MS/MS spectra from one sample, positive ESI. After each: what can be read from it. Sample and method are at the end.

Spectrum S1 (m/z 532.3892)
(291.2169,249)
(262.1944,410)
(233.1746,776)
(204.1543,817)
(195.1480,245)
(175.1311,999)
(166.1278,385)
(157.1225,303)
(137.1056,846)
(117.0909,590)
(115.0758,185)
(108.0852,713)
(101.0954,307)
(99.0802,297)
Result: Fragments with one fitting formula: 115.0758 C6H11O2+. RT = 448 s

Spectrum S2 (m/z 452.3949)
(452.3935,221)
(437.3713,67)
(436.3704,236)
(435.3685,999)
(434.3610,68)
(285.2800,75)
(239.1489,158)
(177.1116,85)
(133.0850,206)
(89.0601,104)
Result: Tentatively CCCCCCCCCCCCCCOCCOCCOCCOCCOCCO or a related isomer (C24H50O6, [M+NH4]+). Class: Organooxygen compounds. RT = 460 s.
Annotated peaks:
  239.1489 = C10H23O6+
  435.3685 = C24H51O6+ (NH3 lost)
  452.3935 = precursor
Chance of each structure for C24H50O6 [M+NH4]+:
  CCCCCCCCCCCCCCOCCOCCOCCOCCOCCO: 0.52
  none of these: 0.48

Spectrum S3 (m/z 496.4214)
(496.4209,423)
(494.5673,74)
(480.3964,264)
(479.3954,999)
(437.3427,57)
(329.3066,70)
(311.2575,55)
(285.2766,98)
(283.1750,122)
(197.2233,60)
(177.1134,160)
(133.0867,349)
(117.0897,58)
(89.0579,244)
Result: Ion formula probably C26H58NO7+. RT = 461 s.
Annotated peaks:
  283.1750 = C12H27O7+
  479.3954 = C26H55O7+ (NH3 lost)
  496.4209 = precursor
Chance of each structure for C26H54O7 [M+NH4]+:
  3,6,9,12,15,18-Hexaoxadotriacontan-1-ol, CCCCCCCCCCCCCCOCCOCCOCCOCCOCCOCCO: 0.32
  none of these: 0.68

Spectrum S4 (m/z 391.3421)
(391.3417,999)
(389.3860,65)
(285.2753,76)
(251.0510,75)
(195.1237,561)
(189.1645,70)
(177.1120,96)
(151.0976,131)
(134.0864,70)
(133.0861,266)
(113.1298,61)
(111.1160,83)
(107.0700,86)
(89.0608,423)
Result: Ion formula probably C22H47O5+. RT = 463 s.
Annotated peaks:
  107.0700 = C4H11O3+
  111.1160 = C8H15+
  189.1645 = C14H21+
  195.1237 = C8H19O5+ (C14H28 lost)
  391.3417 = precursor
Chance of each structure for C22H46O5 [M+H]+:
  2-[2-[2-(2-tetradecoxyethoxy)ethoxy]ethoxy]ethanol, CCCCCCCCCCCCCCOCCOCCOCCOCCO: 0.38
  2-[2-[2-(2-tetradecan-6-yloxyethoxy)ethoxy]ethoxy]ethanol, CCCCCCCCC(CCCCC)OCCOCCOCCOCCO: 0.04
  none of these: 0.58

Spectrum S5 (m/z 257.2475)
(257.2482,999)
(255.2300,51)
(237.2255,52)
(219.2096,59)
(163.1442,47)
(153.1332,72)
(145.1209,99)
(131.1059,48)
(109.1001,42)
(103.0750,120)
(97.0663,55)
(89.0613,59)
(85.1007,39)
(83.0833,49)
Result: The ion is C16H33O2+. A better scan would help confirm this. RT = 476 s

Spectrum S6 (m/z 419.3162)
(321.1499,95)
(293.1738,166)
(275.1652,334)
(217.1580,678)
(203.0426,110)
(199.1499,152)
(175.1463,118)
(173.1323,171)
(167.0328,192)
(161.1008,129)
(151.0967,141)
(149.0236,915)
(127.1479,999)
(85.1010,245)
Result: [M+H]+ of C26H42O4; probably Diisononyl phthalate, CC(C)CCCCCCOC(=O)c1ccccc1C(=O)OCCCCCCC(C)C or a near isomer. Class: Benzene and substituted derivatives. RT = 543 s.
Annotated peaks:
  85.1010 = C6H13+
  127.1479 = C9H19+
  149.0236 = C8H5O3+
  151.0967 = C6H15O4+
  167.0328 = C8H7O4+
  173.1323 = C13H17+
  217.1580 = C15H21O+
  275.1652 = C17H23O3+ (C9H20O lost)
  293.1738 = C17H25O4+ (C9H18 lost)
Chance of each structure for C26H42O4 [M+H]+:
  Diisononyl phthalate, CC(C)CCCCCCOC(=O)c1ccccc1C(=O)OCCCCCCC(C)C: 0.45
  Dinonyl phthalate, CCCCCCCCCOC(=O)c1ccccc1C(=O)OCCCCCCCCC: 0.17
  Di(2,6-dimethyl-4-heptyl) phthalate, CC(C)CC(CC(C)C)OC(=O)c1ccccc1C(=O)OC(CC(C)C)CC(C)C: 0.07
  Bis(3,5,5-trimethylhexyl) phthalate, CC(CCOC(=O)c1ccccc1C(=O)OCCC(C)CC(C)(C)C)CC(C)(C)C: 0.06
  dinonyl benzene-1,4-dicarboxylate, CCCCCCCCCOC(=O)c1ccc(C(=O)OCCCCCCCCC)cc1: 0.04
  none of these: 0.21

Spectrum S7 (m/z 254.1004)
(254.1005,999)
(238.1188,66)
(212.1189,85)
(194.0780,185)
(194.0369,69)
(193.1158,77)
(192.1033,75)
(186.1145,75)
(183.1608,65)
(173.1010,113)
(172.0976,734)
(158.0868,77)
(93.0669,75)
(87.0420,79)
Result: C10H17NNaO5+; most likely C10H17NO5 as [M+Na]+. No structure assigned. Class: Carboxylic acids and derivatives. A better scan would help confirm this. RT = 544 s.
Annotated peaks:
  172.0976 = C8H14NO3+ (C2H3NaO2 lost)
  194.0780 = C8H13NNaO3+ (C2H4O2 lost)
  254.1005 = precursor
Chance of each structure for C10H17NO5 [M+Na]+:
  2-[acetyl(2-acetyloxyethyl)amino]ethyl acetate, CC(=O)OCCN(CCOC(C)=O)C(C)=O: 0.28
  CC(=O)OC1CN2CCC(O)C2C(O)C1O: 0.05
  (2-acetamido-3-acetyloxy-2-methylpropyl) acetate, CC(=O)NC(C)(COC(C)=O)COC(C)=O: 0.04
  CC(=O)OC1CCN2CC(O)C(O)C(O)C12: 0.03
  none of these: 0.60

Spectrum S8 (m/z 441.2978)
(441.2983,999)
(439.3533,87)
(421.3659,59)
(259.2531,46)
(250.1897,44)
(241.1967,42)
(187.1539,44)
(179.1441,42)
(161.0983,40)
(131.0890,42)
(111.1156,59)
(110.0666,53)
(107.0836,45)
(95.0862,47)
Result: Ion formula probably C26H42NaO4+. RT = 545 s

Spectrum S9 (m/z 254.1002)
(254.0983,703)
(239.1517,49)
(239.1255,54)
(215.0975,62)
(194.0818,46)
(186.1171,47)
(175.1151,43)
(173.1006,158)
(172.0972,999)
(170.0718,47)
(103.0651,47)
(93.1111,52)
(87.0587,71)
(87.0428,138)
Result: C10H17NNaO5+; most likely C10H17NO5 as [M+Na]+. No structure assigned. Class: Carboxylic acids and derivatives. A better scan would help confirm this. RT = 547 s.
Annotated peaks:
  172.0972 = C8H14NO3+ (C2H3NaO2 lost)
  194.0818 = C10H12NO3+ (H5NaO2 lost)
  254.0983 = precursor
Chance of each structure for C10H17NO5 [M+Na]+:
  2-[acetyl(2-acetyloxyethyl)amino]ethyl acetate, CC(=O)OCCN(CCOC(C)=O)C(C)=O: 0.28
  CC(=O)OC1CN2CCC(O)C2C(O)C1O: 0.05
  (2-acetamido-3-acetyloxy-2-methylpropyl) acetate, CC(=O)NC(C)(COC(C)=O)COC(C)=O: 0.04
  CC(=O)OC1CCN2CC(O)C(O)C(O)C12: 0.03
  none of these: 0.60

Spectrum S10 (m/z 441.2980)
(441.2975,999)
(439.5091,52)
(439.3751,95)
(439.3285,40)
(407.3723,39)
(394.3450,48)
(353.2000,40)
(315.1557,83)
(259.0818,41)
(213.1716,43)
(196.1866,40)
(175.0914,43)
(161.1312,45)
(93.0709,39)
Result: Ion formula probably C26H42NaO4+. A better scan would help confirm this. RT = 547 s

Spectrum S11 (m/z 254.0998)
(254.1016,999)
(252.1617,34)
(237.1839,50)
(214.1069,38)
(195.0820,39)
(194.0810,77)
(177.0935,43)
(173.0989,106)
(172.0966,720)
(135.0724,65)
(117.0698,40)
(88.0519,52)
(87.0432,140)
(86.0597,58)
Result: Tentatively 2-[acetyl(2-acetyloxyethyl)amino]ethyl acetate, CC(=O)OCCN(CCOC(C)=O)C(C)=O (C10H17NO5, [M+Na]+). Class: Carboxylic acids and derivatives. RT = 548 s.
Annotated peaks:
  86.0597 = C4H8NO+ (C6H9NaO4 lost)
  87.0432 = C4H7O2+ (C6H10NNaO3 lost)
  117.0698 = C9H9+ (CH8NNaO5 lost)
  172.0966 = C8H14NO3+ (C2H3NaO2 lost)
  194.0810 = C10H12NO3+ (H5NaO2 lost)
  214.1069 = C10H16NO4+ (HNaO lost)
  254.1016 = precursor
Chance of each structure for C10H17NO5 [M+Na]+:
  2-[acetyl(2-acetyloxyethyl)amino]ethyl acetate, CC(=O)OCCN(CCOC(C)=O)C(C)=O: 0.57
  none of these: 0.43

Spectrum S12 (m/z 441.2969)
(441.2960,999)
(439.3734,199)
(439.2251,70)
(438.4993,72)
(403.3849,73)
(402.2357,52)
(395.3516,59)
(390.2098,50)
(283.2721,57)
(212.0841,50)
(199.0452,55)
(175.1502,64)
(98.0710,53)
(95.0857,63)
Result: Ion formula probably C26H42NaO4+. A better scan would help confirm this. RT = 549 s

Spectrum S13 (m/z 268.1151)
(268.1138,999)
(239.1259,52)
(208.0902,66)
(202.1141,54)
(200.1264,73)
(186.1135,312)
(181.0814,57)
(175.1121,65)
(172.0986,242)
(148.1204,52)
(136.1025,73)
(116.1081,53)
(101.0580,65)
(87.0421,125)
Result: Ion formula probably C11H19NNaO5+. A better scan would help confirm this. RT = 557 s

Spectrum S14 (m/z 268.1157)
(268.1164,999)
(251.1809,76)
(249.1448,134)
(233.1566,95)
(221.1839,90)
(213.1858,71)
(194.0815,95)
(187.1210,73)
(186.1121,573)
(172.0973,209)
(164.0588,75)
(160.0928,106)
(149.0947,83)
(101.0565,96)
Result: Ion formula probably C11H19NNaO5+. A better scan would help confirm this. RT = 560 s

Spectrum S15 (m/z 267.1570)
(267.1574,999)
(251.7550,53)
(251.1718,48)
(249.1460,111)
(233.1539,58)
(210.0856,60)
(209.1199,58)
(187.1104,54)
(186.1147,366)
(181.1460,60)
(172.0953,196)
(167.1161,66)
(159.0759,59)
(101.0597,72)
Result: Mass differences fit H2O to 249.1460. RT = 561 s

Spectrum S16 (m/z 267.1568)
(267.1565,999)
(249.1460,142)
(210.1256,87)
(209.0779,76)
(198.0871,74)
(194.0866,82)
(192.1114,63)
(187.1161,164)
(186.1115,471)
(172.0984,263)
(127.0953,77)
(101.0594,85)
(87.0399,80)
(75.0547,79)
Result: Mass differences fit H2O to 249.1460. Fragments with one fitting formula: 75.0547 C2H7N2O+. RT = 564 s

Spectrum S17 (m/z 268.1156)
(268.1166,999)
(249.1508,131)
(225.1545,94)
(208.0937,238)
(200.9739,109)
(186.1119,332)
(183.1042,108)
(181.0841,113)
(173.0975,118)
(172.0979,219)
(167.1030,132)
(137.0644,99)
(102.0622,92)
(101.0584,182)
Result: Ion formula probably C11H19NNaO5+. RT = 565 s

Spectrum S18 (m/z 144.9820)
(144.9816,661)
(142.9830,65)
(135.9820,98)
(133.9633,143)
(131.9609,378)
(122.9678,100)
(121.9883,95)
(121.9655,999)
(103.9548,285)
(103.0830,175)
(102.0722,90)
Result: Likely inorganic or metal-containing ion. RT = 567 s

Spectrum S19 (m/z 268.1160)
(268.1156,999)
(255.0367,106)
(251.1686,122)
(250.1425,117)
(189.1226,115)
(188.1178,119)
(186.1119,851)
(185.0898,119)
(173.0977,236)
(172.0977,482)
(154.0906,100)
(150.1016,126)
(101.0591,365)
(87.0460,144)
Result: C11H19NNaO5+; most likely C11H19NO5 as [M+Na]+. No structure assigned. A better scan would help confirm this. RT = 568 s.
Annotated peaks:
  101.0591 = C5H9O2+ (C6H10NNaO3 lost)
  172.0977 = C8H14NO3+ (C3H5NaO2 lost)
  186.1119 = C9H16NO3+ (C2H3NaO2 lost)
  268.1156 = precursor

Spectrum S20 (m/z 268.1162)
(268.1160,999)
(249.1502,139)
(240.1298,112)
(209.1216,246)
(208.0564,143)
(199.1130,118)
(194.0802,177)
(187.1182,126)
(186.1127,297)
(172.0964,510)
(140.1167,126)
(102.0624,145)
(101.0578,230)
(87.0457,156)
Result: Ion formula probably C11H19NNaO5+. A better scan would help confirm this. RT = 569 s

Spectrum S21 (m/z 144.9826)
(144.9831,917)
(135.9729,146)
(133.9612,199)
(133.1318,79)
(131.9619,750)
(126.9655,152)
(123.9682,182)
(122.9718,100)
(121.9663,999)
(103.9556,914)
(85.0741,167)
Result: Likely inorganic or metal-containing ion. RT = 571 s

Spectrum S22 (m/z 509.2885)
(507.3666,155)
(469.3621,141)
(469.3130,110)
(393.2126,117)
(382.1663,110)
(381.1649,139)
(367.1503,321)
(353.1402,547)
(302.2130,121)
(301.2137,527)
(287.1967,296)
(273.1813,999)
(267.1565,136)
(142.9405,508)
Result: Ion formula probably C29H42NaO6+. RT = 574 s.
Annotated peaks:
  267.1565 = C13H24NaO4+
  273.1813 = C16H26NaO2+
  287.1967 = C17H28NaO2+
  301.2137 = C18H30NaO2+
  367.1503 = C20H24NaO5+ (C9H18O lost)
  381.1649 = C21H26NaO5+ (C8H16O lost)

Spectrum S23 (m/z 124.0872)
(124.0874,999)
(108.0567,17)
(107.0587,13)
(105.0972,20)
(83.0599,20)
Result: The ion is C6H10N3+. RT = 576 s.
Annotated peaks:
  83.0599 = C4H7N2+ (C2H3N lost)
  108.0567 = C5H6N3+ (CH4 lost)
  124.0874 = precursor

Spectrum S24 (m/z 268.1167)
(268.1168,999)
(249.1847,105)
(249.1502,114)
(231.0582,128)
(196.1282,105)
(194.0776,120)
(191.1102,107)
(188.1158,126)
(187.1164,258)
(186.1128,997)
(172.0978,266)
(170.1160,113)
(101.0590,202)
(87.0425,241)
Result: Ion formula probably C11H19NNaO5+. A better scan would help confirm this. RT = 585 s.
Annotated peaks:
  101.0590 = C5H9O2+ (C6H10NNaO3 lost)
  170.1160 = C7H17NNaO2+ (C4H2O3 lost)
  172.0978 = C8H14NO3+ (C3H5NaO2 lost)
  186.1128 = C9H16NO3+ (C2H3NaO2 lost)
  194.0776 = C8H13NNaO3+ (C3H6O2 lost)
  268.1168 = precursor
Chance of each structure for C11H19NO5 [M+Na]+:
  CC(=O)OCCCN(CCOC(C)=O)C(C)=O (in silico): 0.07
  CC(=O)OCCN1CCC(O)C1COC(C)=O: 0.04
  none of these: 0.89

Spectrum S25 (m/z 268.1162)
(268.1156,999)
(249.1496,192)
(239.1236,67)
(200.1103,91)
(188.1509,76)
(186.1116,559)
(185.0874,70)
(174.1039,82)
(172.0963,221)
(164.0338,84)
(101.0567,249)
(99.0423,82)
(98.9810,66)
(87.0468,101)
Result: Ion formula probably C11H19NNaO5+. A better scan would help confirm this. RT = 586 s

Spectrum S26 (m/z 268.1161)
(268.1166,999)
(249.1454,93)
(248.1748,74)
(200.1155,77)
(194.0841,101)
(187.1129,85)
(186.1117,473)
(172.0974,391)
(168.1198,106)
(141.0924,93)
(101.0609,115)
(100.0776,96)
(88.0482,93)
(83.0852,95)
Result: Ion formula probably C11H19NNaO5+. A better scan would help confirm this. RT = 589 s

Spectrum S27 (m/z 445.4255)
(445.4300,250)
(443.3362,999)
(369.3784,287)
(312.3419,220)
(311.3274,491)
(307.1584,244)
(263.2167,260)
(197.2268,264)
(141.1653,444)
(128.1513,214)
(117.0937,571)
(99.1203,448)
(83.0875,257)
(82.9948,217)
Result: Unassigned. RT = 590 s

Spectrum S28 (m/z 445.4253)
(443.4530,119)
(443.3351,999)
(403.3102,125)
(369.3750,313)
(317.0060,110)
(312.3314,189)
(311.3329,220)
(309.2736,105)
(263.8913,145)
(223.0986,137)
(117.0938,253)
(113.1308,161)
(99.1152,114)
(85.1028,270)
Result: Unknown. RT = 592 s

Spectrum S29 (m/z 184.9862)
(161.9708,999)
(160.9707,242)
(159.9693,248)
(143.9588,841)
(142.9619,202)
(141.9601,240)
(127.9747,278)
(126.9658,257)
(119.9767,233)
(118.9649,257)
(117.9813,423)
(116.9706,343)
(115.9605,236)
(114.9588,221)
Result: Likely inorganic or metal-containing ion. A better scan would help confirm this. RT = 599 s

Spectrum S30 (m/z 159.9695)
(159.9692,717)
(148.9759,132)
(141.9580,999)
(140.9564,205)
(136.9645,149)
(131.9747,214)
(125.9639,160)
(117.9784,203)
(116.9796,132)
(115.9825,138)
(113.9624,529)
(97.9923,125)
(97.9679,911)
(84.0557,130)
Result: Ion formula probably C4H2NO4S+. A better scan would help confirm this. RT = 600 s

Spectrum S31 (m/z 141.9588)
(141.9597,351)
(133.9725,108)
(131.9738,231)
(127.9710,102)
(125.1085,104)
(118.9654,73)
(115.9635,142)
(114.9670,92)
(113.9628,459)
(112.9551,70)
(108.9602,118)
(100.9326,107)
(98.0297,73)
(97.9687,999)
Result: Likely inorganic or metal-containing ion. A better scan would help confirm this. RT = 601 s

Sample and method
Listed for the study as a whole: Homo sapiens, environmental samples
Mass spectrometer: maXis
Preparation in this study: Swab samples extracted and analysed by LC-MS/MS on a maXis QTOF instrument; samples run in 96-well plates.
Material: house wall surface
Dataset: Amazon skin and environmental samples
Tags: Amazon, skin, environment
